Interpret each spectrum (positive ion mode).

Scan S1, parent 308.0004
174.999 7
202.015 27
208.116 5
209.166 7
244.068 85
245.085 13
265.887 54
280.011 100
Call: Reads as inorganic or metal-containing ion. This scan alone may not settle the call. RT = 0.6 min Collision energy 35.

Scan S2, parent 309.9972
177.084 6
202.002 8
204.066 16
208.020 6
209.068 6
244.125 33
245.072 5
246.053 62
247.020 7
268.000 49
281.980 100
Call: Reads as inorganic or metal-containing ion. This scan alone may not settle the call. RT = 0.6 min Collision energy 35.

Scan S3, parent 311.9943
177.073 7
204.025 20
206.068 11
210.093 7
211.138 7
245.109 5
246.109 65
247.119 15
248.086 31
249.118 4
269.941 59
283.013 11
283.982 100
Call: Reads as inorganic or metal-containing ion. This scan alone may not settle the call. RT = 0.6 min Collision energy 35.

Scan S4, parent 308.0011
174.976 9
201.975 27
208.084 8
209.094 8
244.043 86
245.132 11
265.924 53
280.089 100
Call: Reads as inorganic or metal-containing ion. This scan alone may not settle the call. RT = 0.6 min Collision energy 35.

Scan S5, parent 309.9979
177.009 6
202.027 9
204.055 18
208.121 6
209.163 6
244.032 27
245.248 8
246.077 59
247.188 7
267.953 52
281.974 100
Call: Reads as inorganic or metal-containing ion. This scan alone may not settle the call. RT = 0.6 min Collision energy 35.

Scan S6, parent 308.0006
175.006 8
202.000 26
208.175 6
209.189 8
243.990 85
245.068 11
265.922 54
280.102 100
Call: Reads as inorganic or metal-containing ion. This scan alone may not settle the call. RT = 0.6 min Collision energy 35.

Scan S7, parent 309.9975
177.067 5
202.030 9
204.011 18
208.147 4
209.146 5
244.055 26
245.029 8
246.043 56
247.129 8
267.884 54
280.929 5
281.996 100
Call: Reads as inorganic or metal-containing ion. This scan alone may not settle the call. RT = 0.6 min Collision energy 35.

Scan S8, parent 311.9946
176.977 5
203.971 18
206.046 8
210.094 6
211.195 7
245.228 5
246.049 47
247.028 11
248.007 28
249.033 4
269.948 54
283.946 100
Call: Reads as inorganic or metal-containing ion. This scan alone may not settle the call. RT = 0.7 min Collision energy 35.

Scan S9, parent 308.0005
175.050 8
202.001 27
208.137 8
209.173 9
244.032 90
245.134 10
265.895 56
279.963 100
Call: Reads as inorganic or metal-containing ion. This scan alone may not settle the call. RT = 0.7 min Collision energy 35.

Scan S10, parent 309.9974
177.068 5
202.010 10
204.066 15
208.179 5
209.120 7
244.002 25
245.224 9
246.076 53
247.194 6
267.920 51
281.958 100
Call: Reads as inorganic or metal-containing ion. This scan alone may not settle the call. RT = 0.7 min Collision energy 35.

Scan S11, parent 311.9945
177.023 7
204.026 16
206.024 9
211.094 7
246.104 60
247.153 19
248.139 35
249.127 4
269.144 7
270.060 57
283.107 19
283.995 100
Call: Reads as inorganic or metal-containing ion. This scan alone may not settle the call. RT = 0.7 min Collision energy 35.

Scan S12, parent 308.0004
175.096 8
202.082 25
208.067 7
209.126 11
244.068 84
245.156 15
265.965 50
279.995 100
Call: Reads as inorganic or metal-containing ion. This scan alone may not settle the call. RT = 0.7 min Collision energy 35.

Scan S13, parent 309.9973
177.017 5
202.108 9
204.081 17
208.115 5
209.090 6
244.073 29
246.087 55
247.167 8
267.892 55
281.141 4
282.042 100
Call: Reads as inorganic or metal-containing ion. This scan alone may not settle the call. RT = 0.7 min Collision energy 35.

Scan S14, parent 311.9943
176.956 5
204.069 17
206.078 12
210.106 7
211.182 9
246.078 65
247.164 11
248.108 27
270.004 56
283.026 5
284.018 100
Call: Reads as inorganic or metal-containing ion. This scan alone may not settle the call. RT = 0.7 min Collision energy 35.

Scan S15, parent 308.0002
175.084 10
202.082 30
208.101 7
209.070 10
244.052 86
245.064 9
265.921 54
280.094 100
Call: Reads as inorganic or metal-containing ion. This scan alone may not settle the call. RT = 0.7 min Collision energy 35.

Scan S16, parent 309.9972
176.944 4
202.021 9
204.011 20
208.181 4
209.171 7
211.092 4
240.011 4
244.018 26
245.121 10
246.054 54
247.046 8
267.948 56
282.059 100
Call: Reads as inorganic or metal-containing ion. This scan alone may not settle the call. RT = 0.7 min Collision energy 35.

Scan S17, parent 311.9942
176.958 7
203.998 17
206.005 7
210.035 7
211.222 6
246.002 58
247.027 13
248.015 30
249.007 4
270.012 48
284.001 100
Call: Reads as inorganic or metal-containing ion. This scan alone may not settle the call. RT = 0.8 min Collision energy 35.

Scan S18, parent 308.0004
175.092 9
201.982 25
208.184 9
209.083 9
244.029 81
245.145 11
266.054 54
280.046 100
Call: Reads as inorganic or metal-containing ion. This scan alone may not settle the call. RT = 0.8 min Collision energy 35.

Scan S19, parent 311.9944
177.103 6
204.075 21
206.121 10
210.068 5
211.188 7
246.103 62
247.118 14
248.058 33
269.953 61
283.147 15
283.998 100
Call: Reads as inorganic or metal-containing ion. This scan alone may not settle the call. RT = 0.8 min Collision energy 35.

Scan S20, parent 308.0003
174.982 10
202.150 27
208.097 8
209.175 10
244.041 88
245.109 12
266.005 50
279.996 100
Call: Reads as inorganic or metal-containing ion. This scan alone may not settle the call. RT = 0.8 min Collision energy 35.

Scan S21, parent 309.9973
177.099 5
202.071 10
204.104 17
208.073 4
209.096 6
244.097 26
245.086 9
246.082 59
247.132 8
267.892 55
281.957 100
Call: Reads as inorganic or metal-containing ion. This scan alone may not settle the call. RT = 0.8 min Collision energy 35.

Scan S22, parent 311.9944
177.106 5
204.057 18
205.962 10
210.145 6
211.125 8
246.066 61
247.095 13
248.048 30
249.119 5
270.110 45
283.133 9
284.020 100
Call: Reads as inorganic or metal-containing ion. This scan alone may not settle the call. RT = 0.8 min Collision energy 35.

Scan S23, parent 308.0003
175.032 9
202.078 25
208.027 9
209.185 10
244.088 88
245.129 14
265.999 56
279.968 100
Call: Reads as inorganic or metal-containing ion. This scan alone may not settle the call. RT = 0.8 min Collision energy 35.

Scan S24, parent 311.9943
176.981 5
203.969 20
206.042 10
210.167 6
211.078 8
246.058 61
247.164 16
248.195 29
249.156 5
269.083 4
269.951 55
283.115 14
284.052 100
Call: Reads as inorganic or metal-containing ion. This scan alone may not settle the call. RT = 0.8 min Collision energy 35.

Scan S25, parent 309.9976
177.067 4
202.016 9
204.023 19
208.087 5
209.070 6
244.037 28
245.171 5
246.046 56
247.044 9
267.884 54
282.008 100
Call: Reads as inorganic or metal-containing ion. This scan alone may not settle the call. RT = 0.8 min Collision energy 35.

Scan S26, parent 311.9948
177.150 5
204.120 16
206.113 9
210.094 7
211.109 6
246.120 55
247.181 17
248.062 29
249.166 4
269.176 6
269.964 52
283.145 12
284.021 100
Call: Reads as inorganic or metal-containing ion. This scan alone may not settle the call. RT = 0.9 min Collision energy 35.

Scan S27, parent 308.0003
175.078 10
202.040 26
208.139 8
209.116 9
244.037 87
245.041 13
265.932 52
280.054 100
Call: Reads as inorganic or metal-containing ion. This scan alone may not settle the call. RT = 0.9 min Collision energy 35.

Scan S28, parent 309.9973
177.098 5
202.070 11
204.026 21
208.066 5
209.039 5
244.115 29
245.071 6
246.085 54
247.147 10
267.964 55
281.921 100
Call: Reads as inorganic or metal-containing ion. RT = 0.9 min Collision energy 35.

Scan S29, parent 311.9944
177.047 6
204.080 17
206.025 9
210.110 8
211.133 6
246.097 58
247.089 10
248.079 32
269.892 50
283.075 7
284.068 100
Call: Reads as inorganic or metal-containing ion. This scan alone may not settle the call. RT = 0.9 min Collision energy 35.

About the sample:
Species named by the depositors: Brassica oleracea var. capitata
Mass spectrometer: LTQ-FT (Thermo Fisher Scientific)
This injection: cultivar: YR Tenkuu; tissue: leaf; organism: Brassica oleracea var. capitata
Dataset: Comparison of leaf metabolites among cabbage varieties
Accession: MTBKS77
